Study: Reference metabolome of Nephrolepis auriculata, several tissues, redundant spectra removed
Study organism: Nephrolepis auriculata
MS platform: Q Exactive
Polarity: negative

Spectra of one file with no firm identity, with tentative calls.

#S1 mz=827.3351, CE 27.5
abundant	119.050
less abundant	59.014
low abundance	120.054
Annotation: Small ions: 119.050 C8H7O-, 59.014 C2H3O2-. No confident formula. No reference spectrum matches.

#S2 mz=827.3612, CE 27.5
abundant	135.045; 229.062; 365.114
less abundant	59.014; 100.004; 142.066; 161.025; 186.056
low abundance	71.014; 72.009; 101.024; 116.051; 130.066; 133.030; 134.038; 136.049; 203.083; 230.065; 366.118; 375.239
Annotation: Small ions: 142.066 C10H8N-, 100.004 C3H2NO3-, 59.014 C2H3O2-. No confident formula. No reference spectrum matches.

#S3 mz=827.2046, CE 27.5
abundant	191.035 [C10H7O4-]
less abundant	108.022 [C6H4O2-•]; 109.030 [C6H5O2-]; 135.045 [C8H7O2-]; 163.040 [C9H7O3-]; 192.042; 289.108 [C16H17O5-]; 307.119 [C16H19O6-]
low abundance	59.014; 71.014; 119.050; 121.030 [C7H5O2-]; 134.037; 145.029; 147.045 [C9H7O2-]; 148.040; 150.056; 173.024; 174.043; 190.075; 193.051 [C10H9O4-]; 232.085; 395.099; 452.183; 470.192; 614.236; 615.220; 632.246
Annotation: Tentative composition C39H39O20-. Estimated probability 0.59.

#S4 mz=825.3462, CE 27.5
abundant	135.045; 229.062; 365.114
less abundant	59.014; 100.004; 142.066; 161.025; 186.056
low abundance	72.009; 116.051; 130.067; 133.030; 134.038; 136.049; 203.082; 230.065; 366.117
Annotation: Small ions: 142.066 C10H8N-, 100.004 C3H2NO3-, 59.014 C2H3O2-. No confident formula. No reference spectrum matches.

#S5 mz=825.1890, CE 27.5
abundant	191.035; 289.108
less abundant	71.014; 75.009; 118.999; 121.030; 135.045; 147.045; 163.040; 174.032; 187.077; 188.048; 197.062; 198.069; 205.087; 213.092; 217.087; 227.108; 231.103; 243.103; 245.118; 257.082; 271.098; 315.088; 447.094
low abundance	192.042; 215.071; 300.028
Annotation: Small ions: 75.009 C2H3O3-, 71.014 C3H3O2-. No confident formula. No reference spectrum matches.

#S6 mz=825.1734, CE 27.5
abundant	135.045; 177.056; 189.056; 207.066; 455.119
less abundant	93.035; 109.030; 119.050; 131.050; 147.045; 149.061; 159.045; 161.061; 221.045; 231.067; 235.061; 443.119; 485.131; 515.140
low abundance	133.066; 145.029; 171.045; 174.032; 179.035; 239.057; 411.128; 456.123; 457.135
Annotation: Small ions: 119.050 C8H7O-, 109.030 C6H5O2-, 93.035 C6H5O-. Commonly read as 93.035 (phenolate), though other structures fit. No confident formula. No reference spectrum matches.

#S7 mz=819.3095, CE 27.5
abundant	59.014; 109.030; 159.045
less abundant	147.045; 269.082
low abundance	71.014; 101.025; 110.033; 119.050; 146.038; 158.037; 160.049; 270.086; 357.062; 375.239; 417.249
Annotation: Small ions: 109.030 C6H5O2-, 59.014 C2H3O2-. No confident formula. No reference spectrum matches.

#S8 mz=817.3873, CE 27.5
abundant	59.014 [C2H3O2-]; 207.103 [C12H15O3-]; 211.134 [C12H19O3-]; 799.376 [C39H59O17- loss of H2O]
less abundant	71.014 [C3H3O2-]; 85.030 [C4H5O2-]; 87.009 [C3H3O3-]; 89.024 [C3H5O3-]; 97.030 [C5H5O2-]; 101.025 [C4H5O3-]; 109.066 [C7H9O-]; 113.025 [C5H5O3-]; 163.113 [C11H15O-]; 179.056 [C6H11O6-]; 185.118 [C10H17O3-]; 225.113 [C12H17O4-]; 383.223 [C24H31O4-]; 397.135; 401.234 [C24H33O5-]; 419.243; 771.381 [C38H59O16- loss of CH2O2]; 781.369 [C39H57O16- loss of 2 H2O]; 800.381; 817.382 [precursor]
low abundance	73.030 [C3H5O2-]; 96.960; 125.025 [C6H5O3-]; 125.097 [C8H13O-]
Annotation: Tentative composition C39H61O18-. Estimated probability 0.78.

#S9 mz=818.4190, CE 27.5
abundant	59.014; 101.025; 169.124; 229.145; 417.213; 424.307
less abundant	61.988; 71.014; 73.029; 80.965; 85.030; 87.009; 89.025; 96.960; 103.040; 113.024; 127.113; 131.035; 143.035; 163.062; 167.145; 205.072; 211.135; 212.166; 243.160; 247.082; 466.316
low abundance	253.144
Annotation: Small ions: 169.124 C10H17O2-, 167.145 C11H19O-, 163.062 C6H11O5-, 131.035 C5H7O4-, 127.113 C8H15O-, 113.024 C5H5O3-, 103.040 C4H7O3-, 101.025 C4H5O3-, 89.025 C3H5O3-, 87.009 C3H3O3-, 85.030 C4H5O2-, 73.029 C3H5O2-, 71.014 C3H3O2-, 59.014 C2H3O2-. Commonly read as 113.024 (hexuronic acid or hexose fragment), 89.025 (lactate), though other structures fit. No confident formula. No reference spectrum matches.

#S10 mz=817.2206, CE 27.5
abundant	300.028 [C15H8O7-•]; 447.094 [C21H19O11-]
less abundant	151.004; 255.030; 271.025; 301.035; 448.097
low abundance	107.014; 163.003; 178.999; 227.036; 243.029; 272.029; 302.039
Annotation: Likely formula C36H38O18 ([M+CH3COO]-, ion C38H41O20-). Estimated probability 0.74.

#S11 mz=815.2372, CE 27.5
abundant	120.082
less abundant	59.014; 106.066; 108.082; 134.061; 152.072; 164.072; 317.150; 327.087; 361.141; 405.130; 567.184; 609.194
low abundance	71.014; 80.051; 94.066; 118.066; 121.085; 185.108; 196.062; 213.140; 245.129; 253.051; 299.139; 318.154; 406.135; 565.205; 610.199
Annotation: Small ions: 152.072 C8H10NO2-, 134.061 C8H8NO-, 120.082 C8H10N-, 108.082 C7H10N-, 106.066 C7H8N-, 94.066 C6H8N-, 80.051 C5H6N-, 71.014 C3H3O2-, 59.014 C2H3O2-. No confident formula. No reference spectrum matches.

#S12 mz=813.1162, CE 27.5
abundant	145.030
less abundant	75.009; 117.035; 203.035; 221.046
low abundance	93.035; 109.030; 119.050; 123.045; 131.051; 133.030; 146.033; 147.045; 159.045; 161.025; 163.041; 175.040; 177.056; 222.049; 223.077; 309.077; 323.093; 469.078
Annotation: Small ions: 119.050 C8H7O-, 117.035 C8H5O-, 109.030 C6H5O2-, 75.009 C2H3O3-. No confident formula. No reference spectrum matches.

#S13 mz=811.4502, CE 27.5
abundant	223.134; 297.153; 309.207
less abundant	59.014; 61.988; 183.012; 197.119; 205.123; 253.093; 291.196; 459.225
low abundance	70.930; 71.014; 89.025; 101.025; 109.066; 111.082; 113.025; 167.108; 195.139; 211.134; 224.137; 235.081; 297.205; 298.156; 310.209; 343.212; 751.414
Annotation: Small ions: 111.082 C7H11O-, 71.014 C3H3O2-, 59.014 C2H3O2-. No confident formula. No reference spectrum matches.

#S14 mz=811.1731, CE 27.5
abundant	139.040 [C7H7O3-]; 187.076 [C12H11O2-]; 217.087 [C13H13O3-]; 257.082 [C15H13O4-]; 289.108
less abundant	71.014 [C3H3O2-]; 75.009 [C2H3O3-]; 83.050 [C5H7O-]; 93.035 [C6H5O-]; 111.045 [C6H7O2-]; 118.999 [C3H3O5-]; 121.030 [C7H5O2-]; 159.045 [C10H7O2-]; 172.053 [C11H8O2-•]; 173.061 [C11H9O2-]; 188.048 [C11H8O3-•]; 189.092 [C12H13O2-]; 197.061 [C13H9O2-]; 201.092 [C13H13O2-]; 215.071 [C13H11O3-]; 227.108 [C15H15O2-]; 231.102 [C14H15O3-]; 245.082; 245.118 [C15H17O3-]; 261.113 [C15H17O4-]; 271.098 [C16H15O4-]; 289.072 [C15H13O6-]; 333.098 [C17H17O7-]
Annotation: Tentative composition C38H35O20-. Estimated probability 0.77.

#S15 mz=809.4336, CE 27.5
abundant	223.134 [C13H19O3-]; 289.181 [C18H25O3-]; 307.192 [C18H27O4-]
less abundant	59.014 [C2H3O2-]; 195.139 [C12H19O2-]; 205.123 [C13H17O2-]; 209.119 [C12H17O3-]; 245.191 [C17H25O-]; 253.093 [C9H17O8-]
low abundance	71.014 [C3H3O2-]; 89.024 [C3H5O3-]; 97.066 [C6H9O-]; 101.024 [C4H5O3-]; 125.097 [C8H13O-]; 137.097 [C9H13O-]; 163.113 [C11H15O-]; 167.108; 179.144; 185.119 [C10H17O3-]; 191.145 [C13H19O-]; 207.103; 224.137; 235.082; 263.201; 290.184; 308.195; 459.224 [C22H35O10-]; 633.328 [C34H49O11-]
Annotation: Tentative composition C42H65O15-. Estimated probability 0.81.

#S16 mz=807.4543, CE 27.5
abundant	207.103 [C12H15O3-]; 303.233 [C20H31O2-]
less abundant	59.014 [C2H3O2-]; 109.066 [C7H9O-]; 163.113 [C11H15O-]; 225.113 [C12H17O4-]; 253.093 [C9H17O8-]; 461.203; 747.432
low abundance	61.988; 71.014 [C3H3O2-]; 83.051 [C5H7O-]; 89.025 [C3H5O3-]; 97.030 [C5H5O2-]; 101.024 [C4H5O3-]; 113.025; 135.082 [C9H11O-]; 171.103 [C9H15O3-]; 181.124 [C11H17O2-]; 189.092 [C12H13O2-]; 208.107; 235.082; 255.233; 259.243; 304.236; 397.136; 443.194 [C21H31O10-]; 748.437
Annotation: Tentative composition C43H67O14-. Estimated probability 0.68.

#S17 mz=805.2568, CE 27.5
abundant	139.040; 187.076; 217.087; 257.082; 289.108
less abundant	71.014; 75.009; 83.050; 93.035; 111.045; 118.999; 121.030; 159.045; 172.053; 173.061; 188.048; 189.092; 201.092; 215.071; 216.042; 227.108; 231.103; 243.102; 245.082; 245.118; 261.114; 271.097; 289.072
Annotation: Small ions: 139.040 C7H7O3-, 111.045 C6H7O2-, 93.035 C6H5O-, 83.050 C5H7O-, 75.009 C2H3O3-, 71.014 C3H3O2-. Commonly read as 93.035 (phenolate), though other structures fit. No confident formula. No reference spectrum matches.

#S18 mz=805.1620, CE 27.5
abundant	300.028 [C15H8O7-•]; 463.088 [C21H19O12-]
less abundant	109.030 [C6H5O2-]; 253.087 [C16H13O3-]; 255.030; 271.025; 301.035; 464.092
low abundance	65.003; 91.019; 107.014; 121.030; 143.050 [C10H7O-]; 147.045; 151.004; 178.999; 227.034; 235.076; 243.029; 251.071; 254.022; 272.029; 297.077; 302.041
Annotation: Tentative composition C39H33O19-. Estimated probability 0.50.

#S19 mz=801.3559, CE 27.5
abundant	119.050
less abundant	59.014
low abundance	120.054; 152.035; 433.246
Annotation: Small ions: 119.050 C8H7O-, 59.014 C2H3O2-. No confident formula. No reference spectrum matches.
